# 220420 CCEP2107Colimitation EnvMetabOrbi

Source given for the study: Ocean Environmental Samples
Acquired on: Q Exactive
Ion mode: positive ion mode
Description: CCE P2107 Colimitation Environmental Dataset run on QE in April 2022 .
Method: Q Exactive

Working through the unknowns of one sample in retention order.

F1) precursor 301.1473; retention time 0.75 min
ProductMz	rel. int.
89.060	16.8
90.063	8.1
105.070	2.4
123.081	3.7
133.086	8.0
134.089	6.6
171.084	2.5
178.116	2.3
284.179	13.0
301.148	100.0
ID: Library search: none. Formula: undetermined. Small ions: 133.086 C6H13O3+, 123.081 C8H11O+, 105.070 C8H9+, 89.060 C4H9O2+.

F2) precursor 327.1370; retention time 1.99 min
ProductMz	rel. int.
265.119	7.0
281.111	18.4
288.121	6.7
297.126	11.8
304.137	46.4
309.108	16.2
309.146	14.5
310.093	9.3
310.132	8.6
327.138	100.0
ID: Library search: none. Formula: undetermined. Precursor loses CH2O to 297.126.

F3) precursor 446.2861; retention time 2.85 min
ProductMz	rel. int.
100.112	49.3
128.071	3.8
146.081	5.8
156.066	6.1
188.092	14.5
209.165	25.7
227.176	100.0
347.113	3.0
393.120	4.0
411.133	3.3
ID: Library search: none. Candidate ion formulas, none certain: C21H40N3O7+ 0.35. Small ions: 156.066 C7H10NO3+, 146.081 C6H12NO3+, 100.112 C6H14N+.

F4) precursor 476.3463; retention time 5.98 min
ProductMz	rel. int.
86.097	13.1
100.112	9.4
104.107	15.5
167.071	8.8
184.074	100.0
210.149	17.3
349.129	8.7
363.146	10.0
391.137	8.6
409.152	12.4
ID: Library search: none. Formula: undetermined. Small ions: 167.071 C9H11O3+, 104.107 C5H14NO+, 100.112 C6H14N+, 86.097 C5H12N+.

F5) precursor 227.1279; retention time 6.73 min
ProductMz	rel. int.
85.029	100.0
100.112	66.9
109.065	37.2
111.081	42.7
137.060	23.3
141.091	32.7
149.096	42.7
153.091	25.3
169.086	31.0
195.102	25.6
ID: Likely formula C12H18O4 ([M+H]+, ion C12H19O4+). Confidence 0.84.
Fragment ions: 85.029 C4H5O2+; 109.065 C7H9O+; 111.081 C7H11O+; 137.060 C8H9O2+ (C4H10O2 lost); 141.091 C8H13O2+ (C4H6O2 lost); 149.096 C10H13O+ (C2H6O3 lost); 153.091 C9H13O2+ (C3H6O2 lost); 169.086 C9H13O3+ (C3H6O lost); 195.102 C11H15O3+ (CH4O lost)

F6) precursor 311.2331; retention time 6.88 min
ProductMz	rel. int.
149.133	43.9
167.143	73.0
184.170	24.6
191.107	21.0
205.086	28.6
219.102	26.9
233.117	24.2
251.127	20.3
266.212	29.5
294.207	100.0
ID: Best ion formula, uncertain: C17H31N2O3+. A better scan would help confirm this. Confidence 0.80.
Fragment ions: 149.133 C11H17+; 167.143 C11H19O+; 184.170 C11H22NO+; 266.212 C16H28NO2+ (CH3NO lost); 294.207 C17H28NO3+ (NH3 lost)

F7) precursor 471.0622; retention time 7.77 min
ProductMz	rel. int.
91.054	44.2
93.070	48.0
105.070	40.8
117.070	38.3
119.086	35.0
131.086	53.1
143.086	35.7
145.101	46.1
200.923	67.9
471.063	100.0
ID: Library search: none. Formula: undetermined. Small ions: 145.101 C11H13+, 143.086 C11H11+, 131.086 C10H11+, 119.086 C9H11+, 117.070 C9H9+, 105.070 C8H9+, 93.070 C7H9+, 91.054 C7H7+.

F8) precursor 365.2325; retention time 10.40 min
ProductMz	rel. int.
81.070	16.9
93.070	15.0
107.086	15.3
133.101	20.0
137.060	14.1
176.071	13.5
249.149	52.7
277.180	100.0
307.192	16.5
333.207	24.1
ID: Likely formula C21H32O5 ([M+H]+, ion C21H33O5+). Confidence 0.83.
Fragment ions: 81.070 C6H9+; 93.070 C7H9+; 107.086 C8H11+; 133.101 C10H13+; 137.060 C8H9O2+; 249.149 C15H21O3+; 277.180 C17H25O3+ (C4H8O2 lost); 333.207 C20H29O4+ (CH4O lost)

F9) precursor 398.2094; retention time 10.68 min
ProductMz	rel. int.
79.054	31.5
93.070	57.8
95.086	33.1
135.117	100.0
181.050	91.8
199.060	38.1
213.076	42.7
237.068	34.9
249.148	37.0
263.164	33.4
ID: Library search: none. Candidate ion formulas, none certain: C20H33NO5P+ 0.14. Small ions: 135.117 C10H15+, 95.086 C7H11+, 93.070 C7H9+, 79.054 C6H7+.

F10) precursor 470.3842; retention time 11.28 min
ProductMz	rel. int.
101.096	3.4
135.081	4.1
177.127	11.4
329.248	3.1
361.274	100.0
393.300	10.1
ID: Best ion formula, uncertain: C27H52NO5+. Much of the strong signal is not assigned to this ion.
